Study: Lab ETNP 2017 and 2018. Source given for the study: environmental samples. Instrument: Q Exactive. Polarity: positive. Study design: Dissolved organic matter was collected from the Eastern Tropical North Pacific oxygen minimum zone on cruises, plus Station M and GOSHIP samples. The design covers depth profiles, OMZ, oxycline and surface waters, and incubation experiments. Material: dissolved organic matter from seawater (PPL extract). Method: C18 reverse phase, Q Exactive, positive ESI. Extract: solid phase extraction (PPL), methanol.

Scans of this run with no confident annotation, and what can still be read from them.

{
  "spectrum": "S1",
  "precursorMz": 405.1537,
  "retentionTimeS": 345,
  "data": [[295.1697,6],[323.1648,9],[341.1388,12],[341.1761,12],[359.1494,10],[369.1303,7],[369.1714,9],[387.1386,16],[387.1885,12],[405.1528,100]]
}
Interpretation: Reads as metal adduct ion.

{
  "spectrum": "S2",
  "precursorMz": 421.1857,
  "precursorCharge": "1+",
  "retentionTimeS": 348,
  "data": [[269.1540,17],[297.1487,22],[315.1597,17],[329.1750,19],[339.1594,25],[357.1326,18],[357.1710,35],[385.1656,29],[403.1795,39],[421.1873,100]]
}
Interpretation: Likely formula C22H28O8 ([M+H]+, ion C22H29O8+).
Peaks:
- 421.1873 = C22H29O8+ precursor
- 385.1656 = C22H25O6+ (2 H2O lost)
- 357.1326 = C20H21O6+ (C2H8O2 lost)
- 339.1594 = C21H23O4+ (CH6O4 lost)
- 329.1750 = C20H25O4+ (C2H4O4 lost)
- 315.1597 = C19H23O4+
- 297.1487 = C19H21O3+
- 269.1540 = C18H21O2+

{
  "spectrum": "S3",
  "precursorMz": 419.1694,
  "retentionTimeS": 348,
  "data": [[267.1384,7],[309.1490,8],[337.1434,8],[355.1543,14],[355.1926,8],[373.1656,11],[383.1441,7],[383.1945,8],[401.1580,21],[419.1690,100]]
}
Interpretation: Best ion formula, uncertain: C22H27O8+.
Peaks:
- 419.1690 = C22H27O8+ precursor
- 373.1656 = C21H25O6+ (CH2O2 lost)
- 355.1543 = C21H23O5+ (CH2O2 + H2O lost)
- 337.1434 = C21H21O4+ (CH6O4 lost)
- 309.1490 = C20H21O3+
- 267.1384 = C18H19O2+

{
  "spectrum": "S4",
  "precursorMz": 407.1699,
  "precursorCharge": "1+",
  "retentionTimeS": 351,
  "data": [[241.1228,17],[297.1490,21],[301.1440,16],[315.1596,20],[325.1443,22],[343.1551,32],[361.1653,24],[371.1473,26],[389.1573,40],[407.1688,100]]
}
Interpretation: Likely formula C21H26O8 ([M+H]+, ion C21H27O8+).
Peaks:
- 407.1688 = C21H27O8+ precursor
- 361.1653 = C20H25O6+ (CH2O2 lost)
- 343.1551 = C20H23O5+ (CH2O2 + H2O lost)
- 325.1443 = C20H21O4+ (CH6O4 lost)
- 315.1596 = C19H23O4+ (C2H4O4 lost)
- 301.1440 = C18H21O4+
- 297.1490 = C19H21O3+
- 241.1228 = C16H17O2+

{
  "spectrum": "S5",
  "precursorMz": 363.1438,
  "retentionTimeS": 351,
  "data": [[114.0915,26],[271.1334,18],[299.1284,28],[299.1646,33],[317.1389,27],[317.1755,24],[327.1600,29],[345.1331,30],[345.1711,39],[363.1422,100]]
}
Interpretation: Likely formula C19H22O7 ([M+H]+, ion C19H23O7+).
Peaks:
- 363.1422 = C19H23O7+ precursor
- 345.1331 = C19H21O6+ (H2O lost)
- 317.1389 = C18H21O5+ (CH2O2 lost)
- 299.1284 = C18H19O4+ (CH2O2 + H2O lost)
- 271.1334 = C17H19O3+ (C2H4O4 lost)

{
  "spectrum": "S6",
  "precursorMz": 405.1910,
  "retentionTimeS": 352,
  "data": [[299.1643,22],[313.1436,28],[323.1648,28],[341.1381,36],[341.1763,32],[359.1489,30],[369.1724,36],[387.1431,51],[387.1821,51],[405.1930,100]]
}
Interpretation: Likely formula C22H28O7 ([M+H]+, ion C22H29O7+).
Peaks:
- 405.1930 = C22H29O7+ precursor
- 359.1489 = C20H23O6+ (C2H6O lost)
- 341.1381 = C20H21O5+ (C2H8O2 lost)
- 323.1648 = C21H23O3+ (CH6O4 lost)
- 313.1436 = C19H21O4+ (C3H8O3 lost)
- 299.1643 = C19H23O3+

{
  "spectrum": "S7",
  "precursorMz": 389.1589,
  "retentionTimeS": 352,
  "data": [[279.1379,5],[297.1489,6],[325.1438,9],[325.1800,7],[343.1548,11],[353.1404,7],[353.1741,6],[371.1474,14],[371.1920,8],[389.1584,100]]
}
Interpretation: Best ion formula, uncertain: C21H25O7+.
Peaks:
- 389.1584 = C21H25O7+ precursor
- 343.1548 = C20H23O5+ (CH2O2 lost)
- 325.1438 = C20H21O4+ (CH2O2 + H2O lost)
- 297.1489 = C19H21O3+ (C2H4O4 lost)
- 279.1379 = C19H19O2+

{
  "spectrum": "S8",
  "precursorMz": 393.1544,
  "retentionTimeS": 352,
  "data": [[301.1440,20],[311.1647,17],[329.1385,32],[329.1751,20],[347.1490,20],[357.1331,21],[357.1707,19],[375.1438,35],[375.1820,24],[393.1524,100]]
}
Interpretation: Likely formula C20H24O8 ([M+H]+, ion C20H25O8+).
Peaks:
- 393.1524 = C20H25O8+ precursor
- 375.1438 = C20H23O7+ (H2O lost)
- 357.1331 = C20H21O6+ (2 H2O lost)
- 347.1490 = C19H23O6+ (CH2O2 lost)
- 329.1385 = C19H21O5+ (CH2O2 + H2O lost)
- 301.1440 = C18H21O4+ (C2H4O4 lost)

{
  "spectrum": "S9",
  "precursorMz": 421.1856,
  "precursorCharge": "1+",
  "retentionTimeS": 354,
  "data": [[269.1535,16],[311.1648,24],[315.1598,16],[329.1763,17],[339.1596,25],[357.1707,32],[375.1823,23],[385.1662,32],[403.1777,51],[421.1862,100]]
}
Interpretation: Likely formula C22H28O8 ([M+H]+, ion C22H29O8+).
Peaks:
- 421.1862 = C22H29O8+ precursor
- 357.1707 = C21H25O5+ (CH2O2 + H2O lost)
- 339.1596 = C21H23O4+ (CH6O4 lost)
- 315.1598 = C19H23O4+
- 311.1648 = C20H23O3+
- 269.1535 = C18H21O2+

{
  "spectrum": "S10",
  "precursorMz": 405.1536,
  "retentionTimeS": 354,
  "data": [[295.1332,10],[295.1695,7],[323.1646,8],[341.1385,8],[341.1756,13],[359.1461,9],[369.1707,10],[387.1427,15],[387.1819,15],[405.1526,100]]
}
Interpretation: Likely calcium adduct ion: CaC15H29N2O8+.

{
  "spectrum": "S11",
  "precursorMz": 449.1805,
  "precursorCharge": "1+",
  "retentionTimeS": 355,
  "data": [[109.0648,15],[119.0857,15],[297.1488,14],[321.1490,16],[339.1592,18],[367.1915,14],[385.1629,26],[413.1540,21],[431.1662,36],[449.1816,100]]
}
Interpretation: Best ion formula, uncertain: C23H29O9+.
Peaks:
- 449.1816 = C23H29O9+ precursor
- 339.1592 = C21H23O4+
- 321.1490 = C21H21O3+
- 297.1488 = C19H21O3+
- 119.0857 = C9H11+
- 109.0648 = C7H9O+

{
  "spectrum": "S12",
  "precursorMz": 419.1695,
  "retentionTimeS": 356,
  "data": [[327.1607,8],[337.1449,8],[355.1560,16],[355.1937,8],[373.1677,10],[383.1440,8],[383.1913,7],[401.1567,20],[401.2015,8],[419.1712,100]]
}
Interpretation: Ion formula C22H27O8+; adduct and structure open. This scan alone may not settle the call.

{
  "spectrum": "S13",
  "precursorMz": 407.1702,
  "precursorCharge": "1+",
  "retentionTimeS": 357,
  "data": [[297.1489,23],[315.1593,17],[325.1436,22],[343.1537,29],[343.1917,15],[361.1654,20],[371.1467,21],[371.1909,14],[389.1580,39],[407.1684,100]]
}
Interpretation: Likely formula C21H26O8 ([M+H]+, ion C21H27O8+).
Peaks:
- 407.1684 = C21H27O8+ precursor
- 361.1654 = C20H25O6+ (CH2O2 lost)
- 343.1537 = C20H23O5+ (CH2O2 + H2O lost)
- 325.1436 = C20H21O4+ (CH6O4 lost)
- 315.1593 = C19H23O4+ (C2H4O4 lost)
- 297.1489 = C19H21O3+

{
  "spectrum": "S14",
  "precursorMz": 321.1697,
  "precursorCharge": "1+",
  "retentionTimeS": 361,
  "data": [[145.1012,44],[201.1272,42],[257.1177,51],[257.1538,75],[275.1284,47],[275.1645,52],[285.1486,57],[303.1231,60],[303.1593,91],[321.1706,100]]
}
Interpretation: Likely formula C18H24O5 ([M+H]+, ion C18H25O5+).
Peaks:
- 321.1706 = C18H25O5+ precursor
- 303.1593 = C18H23O4+ (H2O lost)
- 285.1486 = C18H21O3+ (2 H2O lost)
- 275.1645 = C17H23O3+ (CH2O2 lost)
- 275.1284 = C16H19O4+ (C2H6O lost)
- 257.1538 = C17H21O2+ (CH2O2 + H2O lost)
- 257.1177 = C16H17O3+ (C2H8O2 lost)
- 201.1272 = C14H17O+
- 145.1012 = C11H13+

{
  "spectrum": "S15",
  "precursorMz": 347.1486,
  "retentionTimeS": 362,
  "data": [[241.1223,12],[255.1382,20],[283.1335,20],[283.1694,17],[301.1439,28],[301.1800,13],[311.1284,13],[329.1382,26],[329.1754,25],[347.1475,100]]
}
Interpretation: Likely formula C19H22O6 ([M+H]+, ion C19H23O6+).
Peaks:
- 347.1475 = C19H23O6+ precursor
- 329.1382 = C19H21O5+ (H2O lost)
- 311.1284 = C19H19O4+ (2 H2O lost)
- 301.1439 = C18H21O4+ (CH2O2 lost)
- 283.1335 = C18H19O3+ (CH2O2 + H2O lost)
- 255.1382 = C17H19O2+ (C2H4O4 lost)
- 241.1223 = C16H17O2+
Possible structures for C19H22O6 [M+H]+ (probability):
- Gibberellic acid, C=C1CC23CC1(O)CCC2C12C=CC(O)C(C)(C(=O)O1)C2C3C(=O)O 17%
- Ponalactone A, CC(C)C1OC(=O)C=C2C1=CC1OC(=O)C3(C)C(O)C4OC4C2(C)C13 6%
- not listed 77%
